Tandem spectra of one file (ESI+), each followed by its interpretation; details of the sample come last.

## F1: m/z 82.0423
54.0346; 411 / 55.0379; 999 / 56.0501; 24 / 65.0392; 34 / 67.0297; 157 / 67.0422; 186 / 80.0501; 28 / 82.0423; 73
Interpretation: By mass alone: 67.0297 C3H3N2+, 54.0346 C3H4N+. Retention 11.0 min.

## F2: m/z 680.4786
54.9397; 54 / 57.0706; 535 <C4H9+ from *C(C)(C)C> / 251.0470; 111 <C12H12O4P+> / 327.0775; 999 <C18H16O4P+> / 343.6680; 52 / 383.1396; 431 <C22H24O4P+> / 439.2017; 721 / 495.2642; 678 / 521.4622; 56 / 551.3274; 215 <C34H48O4P+ (C8H19N lost)> / 607.3881; 616 / 663.4570; 432 <C42H64O4P+ (NH3 lost)>
Interpretation: [M+NH4]+ of C42H63O4P, probably Tris(2,4-di-tert-butylphenyl)phosphate, CC(C)(C)c1ccc(OP(=O)(Oc2ccc(C(C)(C)C)cc2C(C)(C)C)Oc2ccc(C(C)(C)C)cc2C(C)(C)C)c(C(C)(C)C)c1. Likely class: Organic phosphoric acids and derivatives. Retention 11.0 min.
Possible structures for C42H63O4P [M+NH4]+ (probability): Tris(2,4-di-tert-butylphenyl)phosphate, CC(C)(C)c1ccc(OP(=O)(Oc2ccc(C(C)(C)C)cc2C(C)(C)C)Oc2ccc(C(C)(C)C)cc2C(C)(C)C)c(C(C)(C)C)c1 0.70; not listed 0.30

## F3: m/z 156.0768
56.0503; 53 <C3H6N+ (C3H4N2O2 lost)> / 58.0658; 82 <C3H8N+ (C3H2N2O2 lost)> / 59.0610; 47 <C2H7N2+ (C4H3NO2 lost)> / 69.0453; 567 <C3H5N2+ (C3H5NO2 lost)> / 70.0657; 74 <C4H8N+ (C2H2N2O2 lost)> / 72.0813; 20 / 84.0812; 26 / 85.0401; 52 <C3H5N2O+ (C3H5NO lost)> / 85.0769; 27 / 97.0764; 100 <C5H9N2+ (CHNO2 lost)> / 98.0478; 390 / 98.0968; 95 / 110.0715; 999 <C5H8N3+ histidine immonium> / 111.0918; 57 / 112.0875; 63 <C5H10N3+ (CO2 lost)> / 113.0711; 26 / 114.0664; 75 <C4H8N3O+ (C2H2O lost)> / 114.1028; 28 / 139.0740; 274 <C6H9N3O+•> / 139.1232; 45 / 156.0806; 239
Interpretation: [M+H]+ of C6H9N3O2, probably histidine, NC(Cc1c[nH]cn1)C(=O)O. Retention 11.0 min.
Possible structures for C6H9N3O2 [M+H]+ (probability): histidine, NC(Cc1c[nH]cn1)C(=O)O 0.76; not listed 0.24

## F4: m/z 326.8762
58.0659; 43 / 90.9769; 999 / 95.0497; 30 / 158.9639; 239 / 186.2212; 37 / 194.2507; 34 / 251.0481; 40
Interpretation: Reads as inorganic or metal-containing ion. Retention 11.0 min.

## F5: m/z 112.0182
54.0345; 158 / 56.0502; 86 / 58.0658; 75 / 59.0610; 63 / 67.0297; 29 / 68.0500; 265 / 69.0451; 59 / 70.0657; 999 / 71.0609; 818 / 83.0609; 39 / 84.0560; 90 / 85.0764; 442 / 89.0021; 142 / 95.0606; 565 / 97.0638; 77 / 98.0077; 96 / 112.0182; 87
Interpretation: Unknown. Retention 11.0 min.

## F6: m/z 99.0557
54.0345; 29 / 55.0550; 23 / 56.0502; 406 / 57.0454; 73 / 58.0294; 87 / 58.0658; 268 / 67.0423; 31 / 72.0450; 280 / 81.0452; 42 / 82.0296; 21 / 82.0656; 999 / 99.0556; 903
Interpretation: C4H7N2O+; most likely C4H6N2O as [M+H]+. No structure assigned. Retention 11.1 min.

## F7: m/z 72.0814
53.0393; 9 / 54.0345; 9 / 55.0185; 61 / 55.0549; 287 <C4H7+ (NH3 lost)> / 56.0502; 25 <C3H6N+ (CH4 lost)> / 57.0580; 120 / 70.0657; 11 / 72.0813; 999 <C4H10N+ (precursor)>
Interpretation: C4H10N+; most likely C4H9N as [M+H]+. No structure assigned. Retention 11.1 min.
Possible structures (probability): Pyrrolidine, C1CCNC1 as [M+H]+ 0.42; 1-amino-2-methylpropan-2-ol, CC(C)(O)CN as [M+H-H2O]+ 0.05; not listed 0.53

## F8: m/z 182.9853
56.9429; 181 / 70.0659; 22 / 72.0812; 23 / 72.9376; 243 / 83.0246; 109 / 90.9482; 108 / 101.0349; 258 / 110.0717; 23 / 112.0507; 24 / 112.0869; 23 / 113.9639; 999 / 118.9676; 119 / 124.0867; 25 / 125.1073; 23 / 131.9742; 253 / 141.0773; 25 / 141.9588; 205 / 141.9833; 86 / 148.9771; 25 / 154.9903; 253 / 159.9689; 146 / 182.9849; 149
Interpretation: Probably not a sample metabolite as such: iron adduct ion, FeC5H7N2O2+. Retention 11.1 min.

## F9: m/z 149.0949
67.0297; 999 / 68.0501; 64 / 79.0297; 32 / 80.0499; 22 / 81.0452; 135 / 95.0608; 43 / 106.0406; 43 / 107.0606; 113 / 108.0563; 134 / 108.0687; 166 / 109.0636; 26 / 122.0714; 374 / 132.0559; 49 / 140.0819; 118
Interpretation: By mass alone: 122.0714 C6H8N3+, 107.0606 C6H7N2+, 81.0452 C4H5N2+. Retention 11.1 min.

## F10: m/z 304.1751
58.0660; 29 / 69.0342; 130 <C4H5O+ from *C(=O)C(=C)C> / 91.0545; 154 <C7H7+> / 113.0600; 999 <C6H9O2+ from *CCOC(=O)C(=C)C> / 212.2361; 23
Interpretation: [M+NH4]+ of C14H22O6, probably C=C(C)C(=O)OCCOCCOCCOC(=O)C(=C)C. Likely class: Carboxylic acids and derivatives. Retention 11.1 min.
Possible structures for C14H22O6 [M+NH4]+ (probability): C=C(C)C(=O)OCCOCCOCCOC(=O)C(=C)C 0.75; not listed 0.25

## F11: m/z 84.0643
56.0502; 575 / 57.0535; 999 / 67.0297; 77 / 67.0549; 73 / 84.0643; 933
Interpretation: Mass differences fit HCN to 57.0535. Retention 11.2 min.

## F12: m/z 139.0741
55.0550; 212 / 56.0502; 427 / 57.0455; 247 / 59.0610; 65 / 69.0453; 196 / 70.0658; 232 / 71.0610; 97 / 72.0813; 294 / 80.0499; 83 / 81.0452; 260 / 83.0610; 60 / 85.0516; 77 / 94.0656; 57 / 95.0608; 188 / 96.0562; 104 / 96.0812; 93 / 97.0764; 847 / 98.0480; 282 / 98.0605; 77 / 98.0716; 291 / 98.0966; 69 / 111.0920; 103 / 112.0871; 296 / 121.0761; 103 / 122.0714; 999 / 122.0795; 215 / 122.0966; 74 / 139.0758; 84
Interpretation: By mass alone: 122.0714 C6H8N3+, 98.0605 C5H8NO+, 97.0764 C5H9N2+, 95.0608 C5H7N2+, 94.0656 C6H8N+, 83.0610 C4H7N2+, 81.0452 C4H5N2+, 80.0499 C5H6N+, 72.0813 C4H10N+, 71.0610 C3H7N2+, 70.0658 C4H8N+, 69.0453 C3H5N2+, 59.0610 C2H7N2+, 55.0550 C4H7+. Commonly read as 70.0658 (proline immonium), though other structures fit. Retention 11.2 min.

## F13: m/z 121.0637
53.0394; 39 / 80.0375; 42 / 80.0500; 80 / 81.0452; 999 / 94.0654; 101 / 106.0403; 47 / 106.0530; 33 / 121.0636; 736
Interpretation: By mass alone: 81.0452 C4H5N2+, 80.0500 C5H6N+. Retention 11.2 min.

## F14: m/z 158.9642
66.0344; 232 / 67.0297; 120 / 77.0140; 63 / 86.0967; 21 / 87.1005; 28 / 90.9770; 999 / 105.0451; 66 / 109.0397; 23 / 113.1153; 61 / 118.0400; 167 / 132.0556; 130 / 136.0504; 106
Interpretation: No annotation. Retention 11.2 min.

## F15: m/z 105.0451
54.0346; 36 / 55.0186; 358 / 64.0188; 999 <C4H2N+ (C2H3N lost)> / 78.0342; 73 <C5H4N+ (HCN lost)> / 82.0294; 22 / 105.0449; 597 <C6H5N2+ (precursor)>
Interpretation: Tentative composition C6H5N2+. This scan alone may not settle the call. Retention 11.3 min.

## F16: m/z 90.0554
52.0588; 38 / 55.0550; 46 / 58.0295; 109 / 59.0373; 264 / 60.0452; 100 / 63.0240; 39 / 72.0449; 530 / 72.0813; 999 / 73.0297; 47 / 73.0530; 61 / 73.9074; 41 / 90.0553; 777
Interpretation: Tentative composition C3H8NO2+. Retention 11.3 min.

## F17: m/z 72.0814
53.0393; 12 / 54.0345; 7 / 55.0185; 63 / 55.0549; 291 <C4H7+ (NH3 lost)> / 56.0502; 21 <C3H6N+ (CH4 lost)> / 57.0580; 117 / 70.0656; 12 / 72.0813; 999 <C4H10N+ (precursor)>
Interpretation: C4H10N+; most likely C4H9N as [M+H]+. No structure assigned. Retention 11.3 min.
Possible structures (probability): Pyrrolidine, C1CCNC1 as [M+H]+ 0.42; 1-amino-2-methylpropan-2-ol, CC(C)(O)CN as [M+H-H2O]+ 0.05; not listed 0.53

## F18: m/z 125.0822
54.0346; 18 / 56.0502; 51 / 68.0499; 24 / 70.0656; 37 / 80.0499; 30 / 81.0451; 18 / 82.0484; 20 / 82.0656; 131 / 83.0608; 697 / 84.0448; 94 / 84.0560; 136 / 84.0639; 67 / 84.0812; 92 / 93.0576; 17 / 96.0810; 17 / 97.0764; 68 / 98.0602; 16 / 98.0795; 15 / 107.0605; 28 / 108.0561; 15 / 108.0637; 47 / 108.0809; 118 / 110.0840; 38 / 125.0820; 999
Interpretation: Ranked ion formulas (unconfirmed): C5H9N4+ 0.68. Top candidate: [M+H]+ of C5H8N4. If C5H9N4+: peaks explained: 84.0560 C3H6N3+, 83.0608 C4H7N2+, 70.0656 C4H8N+, 56.0502 C3H6N+. Retention 11.3 min.

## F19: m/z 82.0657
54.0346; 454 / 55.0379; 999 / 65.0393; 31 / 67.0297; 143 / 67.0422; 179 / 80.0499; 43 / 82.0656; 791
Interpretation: C5H8N+; most likely C5H7N as [M+H]+. No structure assigned. Retention 11.3 min.

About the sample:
Acquired on: Q Exactive Plus
Study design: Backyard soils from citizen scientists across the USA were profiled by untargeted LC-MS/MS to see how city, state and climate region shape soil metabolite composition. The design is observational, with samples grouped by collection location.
Run type: blank
Method: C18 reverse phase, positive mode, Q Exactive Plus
Study: Universtiy of Oklahoma USA soils 2019
Accession: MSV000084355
